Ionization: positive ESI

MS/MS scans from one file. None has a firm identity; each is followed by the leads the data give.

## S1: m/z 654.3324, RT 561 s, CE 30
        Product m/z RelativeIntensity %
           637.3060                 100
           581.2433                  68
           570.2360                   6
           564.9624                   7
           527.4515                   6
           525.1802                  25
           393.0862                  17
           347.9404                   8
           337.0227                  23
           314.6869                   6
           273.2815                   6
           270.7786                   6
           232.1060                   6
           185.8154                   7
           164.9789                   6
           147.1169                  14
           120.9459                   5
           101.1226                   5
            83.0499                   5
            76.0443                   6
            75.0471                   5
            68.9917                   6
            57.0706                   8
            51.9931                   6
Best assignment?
Best ion formula, uncertain: C33H54NO8P2+. Estimated probability 0.65.
Peaks: 57.0706: C4H9+; 83.0499: C5H7O+; 147.1169: C11H15+; 581.2433: C29H43O8P2+ (loss of C4H11N); 637.3060: C33H51O8P2+ (loss of NH3)
Ranked candidates for C33H50O8P2 [M+NH4]+: CC(C)(C)c1ccc(OP2(=O)OCC3(CO2)COP(=O)(Oc2ccc(C(C)(C)C)cc2C(C)(C)C)OC3)c(C(C)(C)C)c1 43%; not listed 57%

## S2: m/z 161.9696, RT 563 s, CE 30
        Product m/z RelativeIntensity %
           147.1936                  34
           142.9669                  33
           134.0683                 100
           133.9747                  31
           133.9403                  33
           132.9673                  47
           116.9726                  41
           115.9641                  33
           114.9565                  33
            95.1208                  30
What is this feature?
Reads as inorganic or metal-containing ion. Estimated probability 0.80.

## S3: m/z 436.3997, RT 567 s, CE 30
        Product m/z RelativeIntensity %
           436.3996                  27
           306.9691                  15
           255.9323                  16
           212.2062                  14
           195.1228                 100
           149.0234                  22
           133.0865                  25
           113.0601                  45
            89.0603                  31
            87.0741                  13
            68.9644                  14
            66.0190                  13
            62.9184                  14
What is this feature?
C24H54NO5+; most likely C24H50O5 as [M+NH4]+. No structure assigned. Estimated probability 0.71.
Peaks: 113.0601: C6H9O2+; 195.1228: C8H19O5+; 436.3996: precursor
Ranked candidates for C24H50O5 [M+NH4]+: 2-[2-[2-(2-hexadecoxyethoxy)ethoxy]ethoxy]ethanol, CCCCCCCCCCCCCCCCOCCOCCOCCOCCO 49%; 1-[2-[2-[2-(2-octoxyethoxy)ethoxy]ethoxy]ethoxy]octane, CCCCCCCCOCCOCCOCCOCCOCCCCCCCC 5%; not listed 46%

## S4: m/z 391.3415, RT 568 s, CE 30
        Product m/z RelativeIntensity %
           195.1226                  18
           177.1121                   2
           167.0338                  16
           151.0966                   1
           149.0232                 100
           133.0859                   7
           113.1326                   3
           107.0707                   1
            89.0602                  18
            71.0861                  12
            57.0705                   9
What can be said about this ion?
Best ion formula, uncertain: C22H47O5+.

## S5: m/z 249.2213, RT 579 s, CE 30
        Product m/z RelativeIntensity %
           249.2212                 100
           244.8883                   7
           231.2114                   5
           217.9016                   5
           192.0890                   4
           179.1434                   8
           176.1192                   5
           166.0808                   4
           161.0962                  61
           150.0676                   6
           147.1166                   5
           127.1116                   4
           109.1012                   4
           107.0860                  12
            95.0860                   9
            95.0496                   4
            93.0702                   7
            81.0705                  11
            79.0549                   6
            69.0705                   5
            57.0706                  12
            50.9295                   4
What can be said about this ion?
Best ion formula, uncertain: C17H29O+.

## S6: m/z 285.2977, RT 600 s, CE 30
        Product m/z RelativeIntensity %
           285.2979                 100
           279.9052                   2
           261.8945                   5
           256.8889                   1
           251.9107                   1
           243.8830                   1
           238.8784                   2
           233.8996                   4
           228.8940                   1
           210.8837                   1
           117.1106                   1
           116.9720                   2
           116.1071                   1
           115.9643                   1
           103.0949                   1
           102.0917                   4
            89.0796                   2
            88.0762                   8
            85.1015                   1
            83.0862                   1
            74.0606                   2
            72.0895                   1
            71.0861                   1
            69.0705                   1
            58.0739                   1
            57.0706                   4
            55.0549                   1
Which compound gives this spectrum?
Low-mass fragments fit 85.1015 C6H13+, 83.0862 C6H11+, 74.0606 C3H8NO+, 71.0861 C5H11+, 69.0705 C5H9+.

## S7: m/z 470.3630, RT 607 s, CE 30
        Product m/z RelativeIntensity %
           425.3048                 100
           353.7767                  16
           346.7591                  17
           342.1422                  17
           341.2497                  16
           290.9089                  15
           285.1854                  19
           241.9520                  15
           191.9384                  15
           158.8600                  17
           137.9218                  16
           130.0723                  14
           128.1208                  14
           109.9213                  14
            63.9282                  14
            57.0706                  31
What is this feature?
Best ion formula, uncertain: C30H48NO3+.

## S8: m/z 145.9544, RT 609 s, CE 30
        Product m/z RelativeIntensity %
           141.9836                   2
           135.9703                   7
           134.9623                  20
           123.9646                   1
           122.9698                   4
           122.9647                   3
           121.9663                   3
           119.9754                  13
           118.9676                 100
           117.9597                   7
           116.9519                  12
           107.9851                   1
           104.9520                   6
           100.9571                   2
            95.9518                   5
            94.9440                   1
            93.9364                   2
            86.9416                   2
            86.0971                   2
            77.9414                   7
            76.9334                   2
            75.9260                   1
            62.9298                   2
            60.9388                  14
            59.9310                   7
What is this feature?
Reads as inorganic or metal-containing ion. Estimated probability 0.80.

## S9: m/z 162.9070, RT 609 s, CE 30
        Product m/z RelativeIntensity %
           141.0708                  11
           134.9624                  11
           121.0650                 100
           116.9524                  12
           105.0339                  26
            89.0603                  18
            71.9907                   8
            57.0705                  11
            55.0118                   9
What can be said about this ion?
No confident match or formula.

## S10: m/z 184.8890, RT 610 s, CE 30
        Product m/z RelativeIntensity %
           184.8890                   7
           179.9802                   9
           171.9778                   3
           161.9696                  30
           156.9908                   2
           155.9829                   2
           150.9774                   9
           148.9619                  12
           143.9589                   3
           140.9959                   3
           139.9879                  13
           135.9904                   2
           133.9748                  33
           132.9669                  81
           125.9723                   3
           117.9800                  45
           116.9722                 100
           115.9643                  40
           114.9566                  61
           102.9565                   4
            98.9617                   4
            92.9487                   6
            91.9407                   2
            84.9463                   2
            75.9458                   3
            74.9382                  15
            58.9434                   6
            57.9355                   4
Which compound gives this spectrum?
Reads as inorganic or metal-containing ion. Estimated probability 0.80.

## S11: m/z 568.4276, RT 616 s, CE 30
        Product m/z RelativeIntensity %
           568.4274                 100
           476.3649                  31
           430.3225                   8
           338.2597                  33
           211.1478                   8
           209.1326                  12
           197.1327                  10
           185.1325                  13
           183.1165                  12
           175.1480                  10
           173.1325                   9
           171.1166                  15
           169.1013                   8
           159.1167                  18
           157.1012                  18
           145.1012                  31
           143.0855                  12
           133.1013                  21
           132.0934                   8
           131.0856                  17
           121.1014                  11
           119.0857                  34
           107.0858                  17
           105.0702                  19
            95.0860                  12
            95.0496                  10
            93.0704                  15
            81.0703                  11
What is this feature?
Low-mass fragments fit 169.1013 C13H13+, 157.1012 C12H13+, 145.1012 C11H13+, 133.1013 C10H13+, 131.0856 C10H11+, 121.1014 C9H13+, 119.0857 C9H11+, 107.0858 C8H11+, 105.0702 C8H9+, 95.0860 C7H11+, 95.0496 C6H7O+, 93.0704 C7H9+, 81.0703 C6H9+.

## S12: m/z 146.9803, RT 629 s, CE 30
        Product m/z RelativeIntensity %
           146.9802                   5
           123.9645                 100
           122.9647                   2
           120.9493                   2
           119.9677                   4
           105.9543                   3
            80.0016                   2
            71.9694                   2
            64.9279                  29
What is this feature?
Reads as magnesium adduct ion (MgC2H4N2O2Cl+). Estimated probability 0.69.

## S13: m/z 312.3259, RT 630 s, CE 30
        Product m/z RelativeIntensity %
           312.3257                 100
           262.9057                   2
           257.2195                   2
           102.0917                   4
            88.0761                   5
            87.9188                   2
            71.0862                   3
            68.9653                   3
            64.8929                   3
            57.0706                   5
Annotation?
Tentatively 4-hexadecylmorpholine, CCCCCCCCCCCCCCCCN1CCOCC1 or a related isomer (C20H41NO, [M+H]+). Estimated probability 0.60.
Peaks: 57.0706: C4H9+; 71.0862: C5H11+; 88.0761: C4H10NO+; 102.0917: C5H12NO+; 312.3257: precursor
Ranked candidates for C20H41NO [M+H]+: 4-hexadecylmorpholine, CCCCCCCCCCCCCCCCN1CCOCC1 60%; Icosanamide, CCCCCCCCCCCCCCCCCCCC(N)=O 4%; not listed 36%

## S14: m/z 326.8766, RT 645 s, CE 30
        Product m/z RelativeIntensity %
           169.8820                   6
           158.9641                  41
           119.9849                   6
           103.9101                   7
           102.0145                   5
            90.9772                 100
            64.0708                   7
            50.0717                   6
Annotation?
Reads as inorganic or metal-containing ion. Estimated probability 0.65.

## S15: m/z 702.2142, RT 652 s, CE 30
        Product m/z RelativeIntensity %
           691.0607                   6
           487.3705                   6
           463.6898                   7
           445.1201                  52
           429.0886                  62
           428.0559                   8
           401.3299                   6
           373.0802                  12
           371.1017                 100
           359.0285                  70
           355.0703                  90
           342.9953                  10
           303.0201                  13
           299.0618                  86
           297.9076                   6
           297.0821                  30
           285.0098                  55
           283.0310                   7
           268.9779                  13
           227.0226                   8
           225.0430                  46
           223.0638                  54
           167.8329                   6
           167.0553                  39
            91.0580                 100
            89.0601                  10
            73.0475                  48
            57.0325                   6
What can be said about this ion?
Reads as siloxane background ion. Estimated probability 0.95.

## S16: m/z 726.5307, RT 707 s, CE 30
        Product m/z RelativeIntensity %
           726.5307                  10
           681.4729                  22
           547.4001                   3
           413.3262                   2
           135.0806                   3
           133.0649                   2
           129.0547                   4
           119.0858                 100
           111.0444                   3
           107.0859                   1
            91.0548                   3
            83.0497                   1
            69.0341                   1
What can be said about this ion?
Tentative formulas, best first: C44H72NO7+ (score 0.84, explains 95%). Top candidate: [M+H]+ of C44H71NO7. Under C44H72NO7+: fragment formulas: 681.4729 C42H65O7+, 119.0858 C9H11+.
